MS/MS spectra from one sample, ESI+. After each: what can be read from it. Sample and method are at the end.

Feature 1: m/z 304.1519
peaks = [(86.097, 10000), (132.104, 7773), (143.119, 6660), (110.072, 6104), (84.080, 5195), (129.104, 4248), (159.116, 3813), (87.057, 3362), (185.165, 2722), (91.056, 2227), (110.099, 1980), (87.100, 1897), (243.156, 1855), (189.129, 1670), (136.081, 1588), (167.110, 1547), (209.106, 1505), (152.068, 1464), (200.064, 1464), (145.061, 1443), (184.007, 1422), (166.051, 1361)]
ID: Ion formula C12H22N3O6+; adduct and structure open. This scan alone may not settle the call. Retention time: 108 s.

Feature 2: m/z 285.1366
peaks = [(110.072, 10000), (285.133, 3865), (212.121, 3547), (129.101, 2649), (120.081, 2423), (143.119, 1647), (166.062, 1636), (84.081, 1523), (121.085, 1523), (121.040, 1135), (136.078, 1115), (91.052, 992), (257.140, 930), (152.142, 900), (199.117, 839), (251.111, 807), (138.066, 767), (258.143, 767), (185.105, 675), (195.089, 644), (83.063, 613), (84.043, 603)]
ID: C15H17N4O2+; most likely C15H16N4O2 as [M+H]+. No structure assigned. This scan alone may not settle the call. (p = 0.73). Retention time: 109 s.
Fragment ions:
  m/z 84.081 C5H10N+
  m/z 110.072 C5H8N3+
  m/z 120.081 C8H10N+
  m/z 121.040 C6H5N2O+
  m/z 138.066 C6H8N3O+
  m/z 166.062 C7H8N3O2+
  m/z 195.089 C8H11N4O2+
  m/z 257.140 C14H17N4O+
  m/z 285.133 C15H17N4O2+ precursor
Possible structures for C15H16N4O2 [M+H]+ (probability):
  CYCLO(-HIS-PHE), O=C1NC(Cc2cnc[nH]2)C(=O)NC1Cc1ccccc1 (0.28)
  none of these (0.72)

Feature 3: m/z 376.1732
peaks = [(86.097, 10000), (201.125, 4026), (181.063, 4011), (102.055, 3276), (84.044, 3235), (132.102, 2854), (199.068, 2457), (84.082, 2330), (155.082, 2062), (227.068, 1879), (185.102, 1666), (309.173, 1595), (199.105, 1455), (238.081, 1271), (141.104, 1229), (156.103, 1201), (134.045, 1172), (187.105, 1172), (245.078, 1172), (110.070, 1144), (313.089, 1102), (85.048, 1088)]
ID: Ion formula C15H26N3O8+; adduct and structure open. This scan alone may not settle the call. (p = 0.93). Retention time: 110 s.
Fragment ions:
  m/z 84.044 C4H6NO+
  m/z 86.097 C5H12N+
  m/z 102.055 C4H8NO2+
  m/z 132.102 C6H14NO2+
  m/z 134.045 C4H8NO4+
  m/z 155.082 C7H11N2O2+
  m/z 156.103 C8H14NO2+
  m/z 181.063 C11H7N3+•
  m/z 227.068 C12H9N3O2+•
  m/z 245.078 C9H13N2O6+
Possible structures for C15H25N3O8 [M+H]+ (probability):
  Glu-Asp-Leu, CC(C)CC(NC(=O)C(CC(=O)O)NC(=O)C(N)CCC(=O)O)C(=O)O (0.12)
  Glu-Asp-Ile, CCC(C)C(NC(=O)C(CC(=O)O)NC(=O)C(N)CCC(=O)O)C(=O)O (0.09)
  Asp-Glu-Ile, CCC(C)C(NC(=O)C(CCC(=O)O)NC(=O)C(N)CC(=O)O)C(=O)O (0.06)
  Asp-Ile-Glu, CCC(C)C(NC(=O)C(N)CC(=O)O)C(=O)NC(CCC(=O)O)C(=O)O (0.04)
  Leu-Asp-Glu, CC(C)CC(N)C(=O)NC(CC(=O)O)C(=O)NC(CCC(=O)O)C(=O)O (0.04)
  none of these (0.65)

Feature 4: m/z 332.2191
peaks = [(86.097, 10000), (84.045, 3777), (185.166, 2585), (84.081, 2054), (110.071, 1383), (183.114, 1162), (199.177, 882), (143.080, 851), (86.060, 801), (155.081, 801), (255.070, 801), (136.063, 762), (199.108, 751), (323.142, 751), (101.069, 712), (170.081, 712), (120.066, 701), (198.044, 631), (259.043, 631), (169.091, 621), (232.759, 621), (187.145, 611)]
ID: Ion formula C15H30N3O5+; adduct and structure open. This scan alone may not settle the call. (p = 0.93). Retention time: 111 s.
Fragment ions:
  m/z 84.045 C4H6NO+
  m/z 84.081 C5H10N+
  m/z 86.060 C4H8NO+
  m/z 86.097 C5H12N+
  m/z 110.071 C5H8N3+
  m/z 120.066 C4H10NO3+
  m/z 155.081 C7H11N2O2+
  m/z 170.081 C8H12NO3+
  m/z 185.166 C10H21N2O+
  m/z 187.145 C9H19N2O2+
  m/z 199.108 C9H15N2O3+
Possible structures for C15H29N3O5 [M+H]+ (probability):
  Ile-Ser-Ile, CCC(C)C(N)C(=O)NC(CO)C(=O)NC(C(=O)O)C(C)CC (0.04)
  Leu-Ser-Leu, CC(C)CC(N)C(=O)NC(CO)C(=O)NC(CC(C)C)C(=O)O (0.03)
  Leu-Leu-Ser, CC(C)CC(N)C(=O)NC(CC(C)C)C(=O)NC(CO)C(=O)O (0.03)
  none of these (0.90)

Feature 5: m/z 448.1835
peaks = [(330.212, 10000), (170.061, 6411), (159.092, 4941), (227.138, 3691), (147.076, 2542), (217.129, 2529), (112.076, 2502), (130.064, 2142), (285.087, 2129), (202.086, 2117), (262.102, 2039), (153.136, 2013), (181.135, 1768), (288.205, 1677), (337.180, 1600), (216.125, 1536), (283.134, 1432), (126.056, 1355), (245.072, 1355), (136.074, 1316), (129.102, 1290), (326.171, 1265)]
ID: Ion formula probably C20H26N5O7+. This scan alone may not settle the call. (p = 0.81). Retention time: 112 s.
Fragment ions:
  m/z 112.076 C6H10NO+
  m/z 129.102 C6H13N2O+
  m/z 136.074 C6H8N4+•
  m/z 147.076 C5H11N2O3+
  m/z 159.092 C10H11N2+
  m/z 170.061 C11H8NO+
  m/z 202.086 C12H12NO2+
  m/z 216.125 C11H14N5+
  m/z 217.129 C8H17N4O3+
  m/z 245.072 C16H9N2O+
  m/z 262.102 C9H16N3O6+
  m/z 285.087 C15H13N2O4+
Possible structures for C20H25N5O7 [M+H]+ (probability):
  NC(=O)CCC(NC(=O)C(CC(=O)O)NC(=O)C(N)Cc1c[nH]c2ccccc12)C(=O)O (0.15)
  NC(=O)CC(NC(=O)C(CCC(=O)O)NC(=O)C(N)Cc1c[nH]c2ccccc12)C(=O)O (0.04)
  NC(=O)CCC(NC(=O)C(Cc1c[nH]c2ccccc12)NC(=O)C(N)CC(=O)O)C(=O)O (0.04)
  none of these (0.77)

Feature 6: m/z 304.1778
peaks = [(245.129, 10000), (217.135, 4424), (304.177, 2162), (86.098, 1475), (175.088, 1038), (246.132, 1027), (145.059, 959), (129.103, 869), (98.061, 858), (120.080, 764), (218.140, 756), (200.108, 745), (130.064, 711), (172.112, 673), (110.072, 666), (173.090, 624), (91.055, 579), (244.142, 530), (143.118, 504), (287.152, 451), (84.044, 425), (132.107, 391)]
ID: [M+H]+ of C15H21N5O2; probably N=C(N)NCCCC1NC(=O)C(Cc2ccccc2)NC1=O or a near isomer. (p = 0.73). Retention time: 113 s.
Fragment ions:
  m/z 84.044 C4H6NO+
  m/z 91.055 C7H7+
  m/z 98.061 C5H8NO+
  m/z 110.072 C5H8N3+
  m/z 120.080 C8H10N+
  m/z 130.064 C9H8N+
  m/z 143.118 C7H15N2O+
  m/z 172.112 C12H14N+
  m/z 175.088 C10H11N2O+
  m/z 217.135 C13H17N2O+
  m/z 245.129 C14H17N2O2+
  m/z 304.177 C15H22N5O2+ precursor
Possible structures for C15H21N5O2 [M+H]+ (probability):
  N=C(N)NCCCC1NC(=O)C(Cc2ccccc2)NC1=O (0.73)
  none of these (0.27)

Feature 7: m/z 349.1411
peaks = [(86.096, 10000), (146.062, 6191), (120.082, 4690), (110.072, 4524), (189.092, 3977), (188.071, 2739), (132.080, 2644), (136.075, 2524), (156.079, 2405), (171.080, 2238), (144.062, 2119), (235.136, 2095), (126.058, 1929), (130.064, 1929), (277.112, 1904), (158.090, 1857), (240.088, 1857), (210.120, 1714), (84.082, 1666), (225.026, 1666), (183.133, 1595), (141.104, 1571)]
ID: Ion formula probably C17H21N2O6+. This scan alone may not settle the call. Retention time: 113 s.

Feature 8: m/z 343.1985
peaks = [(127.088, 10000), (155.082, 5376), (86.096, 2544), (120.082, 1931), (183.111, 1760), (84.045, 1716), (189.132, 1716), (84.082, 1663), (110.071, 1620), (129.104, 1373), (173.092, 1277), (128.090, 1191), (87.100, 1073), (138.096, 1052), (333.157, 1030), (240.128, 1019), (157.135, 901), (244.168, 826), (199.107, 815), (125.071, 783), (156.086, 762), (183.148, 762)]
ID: Ion formula probably C15H27N4O5+. This scan alone may not settle the call. (p = 0.75). Retention time: 115 s.
Fragment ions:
  m/z 84.045 C4H6NO+
  m/z 84.082 C5H10N+
  m/z 86.096 C5H12N+
  m/z 110.071 C5H8N3+
  m/z 125.071 C6H9N2O+
  m/z 127.088 C6H11N2O+
  m/z 155.082 C7H11N2O2+
  m/z 173.092 C7H13N2O3+
  m/z 199.107 C9H15N2O3+

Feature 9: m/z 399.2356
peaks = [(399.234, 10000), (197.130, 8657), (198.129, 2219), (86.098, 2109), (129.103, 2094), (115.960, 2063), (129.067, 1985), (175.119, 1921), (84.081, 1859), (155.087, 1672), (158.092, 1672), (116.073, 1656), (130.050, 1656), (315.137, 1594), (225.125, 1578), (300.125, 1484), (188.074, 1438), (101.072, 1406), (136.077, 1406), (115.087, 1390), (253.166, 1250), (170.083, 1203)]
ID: Ion formula C17H31N6O5+; adduct and structure open. This scan alone may not settle the call. Retention time: 115 s.

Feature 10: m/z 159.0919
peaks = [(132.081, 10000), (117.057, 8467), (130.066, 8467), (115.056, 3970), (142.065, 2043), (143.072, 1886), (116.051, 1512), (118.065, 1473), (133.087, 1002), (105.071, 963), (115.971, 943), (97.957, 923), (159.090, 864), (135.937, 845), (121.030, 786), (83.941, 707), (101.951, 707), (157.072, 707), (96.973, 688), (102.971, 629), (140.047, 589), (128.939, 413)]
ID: C10H11N2+; most likely C10H10N2 as [M+H]+. No structure assigned. Likely class: Indoles and derivatives. This scan alone may not settle the call. (p = 0.88). Retention time: 115 s.
Fragment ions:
  m/z 105.071 C8H9+
  m/z 117.057 C8H7N+•
  m/z 118.065 C8H8N+
  m/z 132.081 C9H10N+
  m/z 142.065 C10H8N+
  m/z 159.090 C10H11N2+ precursor
Possible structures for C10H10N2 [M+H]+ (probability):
  1,2,3,4-tetrahydropyrrolo[2,3-b]indole, c1ccc2c3c([nH]c2c1)NCC3 (0.35)
  3-(aziridin-2-yl)-1H-indole, c1ccc2c(C3CN3)c[nH]c2c1 (0.13)
  2-(1H-indol-3-yl)ethanimine, N=CCc1c[nH]c2ccccc12 (0.07)
  none of these (0.45)

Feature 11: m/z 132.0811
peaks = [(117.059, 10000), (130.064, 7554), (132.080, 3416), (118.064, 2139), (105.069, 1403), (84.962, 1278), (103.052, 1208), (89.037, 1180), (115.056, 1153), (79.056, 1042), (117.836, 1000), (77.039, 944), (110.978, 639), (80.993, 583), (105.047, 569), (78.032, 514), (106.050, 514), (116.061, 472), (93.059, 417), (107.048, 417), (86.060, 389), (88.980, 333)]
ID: Ion formula C9H10N+; adduct and structure open. This scan alone may not settle the call. Retention time: 116 s.

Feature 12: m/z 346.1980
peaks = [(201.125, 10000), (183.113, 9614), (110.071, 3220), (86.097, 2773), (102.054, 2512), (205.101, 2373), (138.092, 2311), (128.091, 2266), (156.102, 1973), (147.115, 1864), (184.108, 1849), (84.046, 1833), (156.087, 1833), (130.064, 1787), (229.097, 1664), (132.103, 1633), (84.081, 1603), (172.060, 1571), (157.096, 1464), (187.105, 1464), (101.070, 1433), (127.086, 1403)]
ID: Ion formula probably C15H28N3O6+. (p = 0.57). Retention time: 117 s.
Fragment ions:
  m/z 84.081 C5H10N+
  m/z 86.097 C5H12N+
  m/z 101.070 C4H9N2O+
  m/z 102.054 C4H8NO2+
  m/z 110.071 C5H8N3+
  m/z 127.086 C6H11N2O+
  m/z 138.092 C8H12NO+
  m/z 156.102 C8H14NO2+
  m/z 172.060 C7H10NO4+
  m/z 183.113 C9H15N2O2+
  m/z 184.108 C8H14N3O2+
  m/z 229.097 C13H13N2O2+
Possible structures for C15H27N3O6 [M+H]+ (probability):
  Leu-Asp-Val, CC(C)CC(N)C(=O)NC(CC(=O)O)C(=O)NC(C(=O)O)C(C)C (0.10)
  Glu-Val-Val, CC(C)C(NC(=O)C(NC(=O)C(N)CCC(=O)O)C(C)C)C(=O)O (0.06)
  none of these (0.84)

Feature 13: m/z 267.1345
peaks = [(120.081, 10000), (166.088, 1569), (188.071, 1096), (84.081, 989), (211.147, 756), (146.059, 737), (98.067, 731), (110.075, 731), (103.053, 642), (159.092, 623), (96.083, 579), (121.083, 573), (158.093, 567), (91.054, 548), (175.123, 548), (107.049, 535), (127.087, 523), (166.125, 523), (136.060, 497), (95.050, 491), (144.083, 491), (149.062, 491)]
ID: C13H19N2O4+; most likely C13H18N2O4 as [M+H]+. No structure assigned. This scan alone may not settle the call. (p = 0.88). Retention time: 118 s.
Fragment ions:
  m/z 84.081 C5H10N+
  m/z 91.054 C7H7+
  m/z 95.050 C6H7O+
  m/z 103.053 C8H7+
  m/z 107.049 C7H7O+
  m/z 120.081 C8H10N+
  m/z 127.087 C6H11N2O+
  m/z 136.060 C4H10NO4+
  m/z 146.059 C9H8NO+
  m/z 159.092 C10H11N2+
  m/z 175.123 C11H15N2+
  m/z 188.071 C11H10NO2+

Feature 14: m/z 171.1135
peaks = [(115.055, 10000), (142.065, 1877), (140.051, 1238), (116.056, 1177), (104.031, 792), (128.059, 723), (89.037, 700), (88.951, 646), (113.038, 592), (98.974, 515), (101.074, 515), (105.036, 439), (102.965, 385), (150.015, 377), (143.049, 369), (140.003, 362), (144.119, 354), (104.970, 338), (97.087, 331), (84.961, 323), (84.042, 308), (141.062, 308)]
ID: Ion formula probably C8H15N2O2+. Much of the strong signal is not assigned to this ion. Retention time: 118 s.

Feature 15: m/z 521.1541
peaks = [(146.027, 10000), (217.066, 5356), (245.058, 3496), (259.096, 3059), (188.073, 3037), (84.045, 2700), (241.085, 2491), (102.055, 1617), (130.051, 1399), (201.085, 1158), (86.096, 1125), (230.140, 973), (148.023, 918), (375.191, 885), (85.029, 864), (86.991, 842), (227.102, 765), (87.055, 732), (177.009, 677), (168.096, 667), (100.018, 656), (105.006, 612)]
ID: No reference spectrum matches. Formula: undetermined. Low-mass fragments fit 102.055 C4H8NO2+, 87.055 C3H7N2O+, 86.096 C5H12N+, 85.029 C4H5O2+, 84.045 C4H6NO+. Commonly read as 84.045 (glutamate or glutamine fragment), though other structures fit. Retention time: 120 s.

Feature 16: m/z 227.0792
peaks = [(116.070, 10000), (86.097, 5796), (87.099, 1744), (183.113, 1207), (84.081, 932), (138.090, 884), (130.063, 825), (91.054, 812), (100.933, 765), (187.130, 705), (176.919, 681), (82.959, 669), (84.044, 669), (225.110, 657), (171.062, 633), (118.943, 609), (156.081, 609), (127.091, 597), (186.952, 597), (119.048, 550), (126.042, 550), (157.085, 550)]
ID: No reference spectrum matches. Tentative formulas, best first: C6H16N2O5P+ 0.08. Low-mass fragments fit 156.081 C11H10N+, 116.070 C5H10NO2+, 91.054 C7H7+, 86.097 C5H12N+, 84.081 C5H10N+, 84.044 C4H6NO+. Commonly read as 86.097 (leucine or isoleucine immonium), though other structures fit. Retention time: 120 s.

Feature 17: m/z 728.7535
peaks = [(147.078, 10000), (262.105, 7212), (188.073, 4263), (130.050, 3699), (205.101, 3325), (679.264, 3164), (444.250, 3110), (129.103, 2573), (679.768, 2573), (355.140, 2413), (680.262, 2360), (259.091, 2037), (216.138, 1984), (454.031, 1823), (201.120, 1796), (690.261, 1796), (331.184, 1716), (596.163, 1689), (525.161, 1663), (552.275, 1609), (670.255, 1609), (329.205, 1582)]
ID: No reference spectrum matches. Formula: undetermined. Low-mass fragments fit 130.050 C5H8NO3+, 129.103 C6H13N2O+. Retention time: 121 s.

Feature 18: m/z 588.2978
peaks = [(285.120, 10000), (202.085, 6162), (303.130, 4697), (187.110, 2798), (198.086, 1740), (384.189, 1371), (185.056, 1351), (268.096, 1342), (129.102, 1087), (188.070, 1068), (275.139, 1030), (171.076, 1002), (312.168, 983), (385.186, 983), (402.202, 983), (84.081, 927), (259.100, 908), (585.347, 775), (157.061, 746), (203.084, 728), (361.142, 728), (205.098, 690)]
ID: C24H42N7O10+; most likely C24H41N7O10 as [M+H]+. No structure assigned. (p = 0.88). Retention time: 121 s.
Fragment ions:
  m/z 84.081 C5H10N+
  m/z 129.102 C6H13N2O+
  m/z 157.061 C6H9N2O3+
  m/z 171.076 C7H11N2O3+
  m/z 187.110 C11H13N3+•
  m/z 188.070 C11H10NO2+
  m/z 198.086 C6H10N6O2+•
  m/z 202.085 C10H10N4O+•
  m/z 205.098 C11H13N2O2+
  m/z 268.096 C16H14NO3+
  m/z 275.139 C15H19N2O3+
  m/z 285.120 C11H17N4O5+
  m/z 385.186 C19H29O8+
  m/z 402.202 C21H28N3O5+

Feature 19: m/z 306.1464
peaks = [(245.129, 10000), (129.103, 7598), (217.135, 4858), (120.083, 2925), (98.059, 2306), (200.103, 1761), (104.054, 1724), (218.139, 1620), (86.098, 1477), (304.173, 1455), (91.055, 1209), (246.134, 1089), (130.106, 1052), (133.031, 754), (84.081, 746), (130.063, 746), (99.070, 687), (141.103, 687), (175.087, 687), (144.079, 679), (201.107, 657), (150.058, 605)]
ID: Ion formula probably C12H24N3O4S+. This scan alone may not settle the call. Retention time: 121 s.

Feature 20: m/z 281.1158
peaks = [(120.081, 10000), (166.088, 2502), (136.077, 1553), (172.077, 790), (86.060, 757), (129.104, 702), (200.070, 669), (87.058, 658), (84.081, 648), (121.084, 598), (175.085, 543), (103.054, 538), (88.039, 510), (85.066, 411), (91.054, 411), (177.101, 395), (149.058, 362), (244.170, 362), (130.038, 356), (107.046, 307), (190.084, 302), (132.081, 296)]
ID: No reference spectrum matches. Formula: undetermined. Low-mass fragments fit 120.081 C8H10N+, 103.054 C8H7+, 88.039 C3H6NO2+, 86.060 C4H8NO+, 84.081 C5H10N+. Commonly read as 120.081 (phenylalanine immonium), though other structures fit. Retention time: 121 s.

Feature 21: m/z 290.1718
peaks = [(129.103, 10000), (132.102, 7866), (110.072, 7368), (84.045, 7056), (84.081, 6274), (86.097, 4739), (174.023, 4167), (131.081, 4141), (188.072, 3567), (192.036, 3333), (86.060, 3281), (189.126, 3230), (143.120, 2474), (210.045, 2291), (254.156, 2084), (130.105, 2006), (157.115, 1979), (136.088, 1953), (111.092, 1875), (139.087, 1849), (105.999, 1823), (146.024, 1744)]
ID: C12H24N3O5+; most likely C12H23N3O5 as [M+H]+. No structure assigned. (p = 0.77). Retention time: 122 s.
Fragment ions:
  m/z 84.045 C4H6NO+
  m/z 84.081 C5H10N+
  m/z 86.060 C4H8NO+
  m/z 86.097 C5H12N+
  m/z 110.072 C5H8N3+
  m/z 111.092 C6H11N2+
  m/z 131.081 C5H11N2O2+
  m/z 132.102 C6H14NO2+
  m/z 136.088 C7H10N3+
  m/z 139.087 C7H11N2O+
  m/z 189.126 C11H15N3+•
Possible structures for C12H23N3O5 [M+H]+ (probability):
  Thr-Gly-Leu, CC(C)CC(NC(=O)CNC(=O)C(N)C(C)O)C(=O)O (0.14)
  Ala-Ser-Ile, CCC(C)C(NC(=O)C(CO)NC(=O)C(C)N)C(=O)O (0.06)
  none of these (0.80)

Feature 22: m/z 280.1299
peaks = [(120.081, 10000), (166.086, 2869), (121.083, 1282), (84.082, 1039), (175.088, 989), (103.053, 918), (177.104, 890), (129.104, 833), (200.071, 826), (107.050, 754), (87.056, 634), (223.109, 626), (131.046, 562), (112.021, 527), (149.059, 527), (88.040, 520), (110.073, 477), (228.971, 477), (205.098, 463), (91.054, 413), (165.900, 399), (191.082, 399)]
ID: C13H18N3O4+; most likely C13H17N3O4 as [M+H]+. No structure assigned. Likely class: Carboxylic acids and derivatives. (p = 0.85). Retention time: 122 s.
Fragment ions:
  m/z 87.056 C3H7N2O+
  m/z 88.040 C3H6NO2+
  m/z 91.054 C7H7+
  m/z 120.081 C8H10N+
  m/z 149.059 C9H9O2+
  m/z 166.086 C9H12NO2+
  m/z 200.071 C12H10NO2+
  m/z 205.098 C11H13N2O2+
Possible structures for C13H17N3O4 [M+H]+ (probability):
  Gly-Gly-Phe, NCC(=O)NCC(=O)NC(Cc1ccccc1)C(=O)O (0.14)
  asparaginyl-phenylalanine, NC(=O)CC(N)C(=O)NC(Cc1ccccc1)C(=O)O (0.05)
  none of these (0.81)

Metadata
Mass spectrometer: maXis
Run type: medium control
Extract: methanol
Method: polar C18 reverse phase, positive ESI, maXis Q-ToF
Time: 72 h anaerobic incubation
Dataset: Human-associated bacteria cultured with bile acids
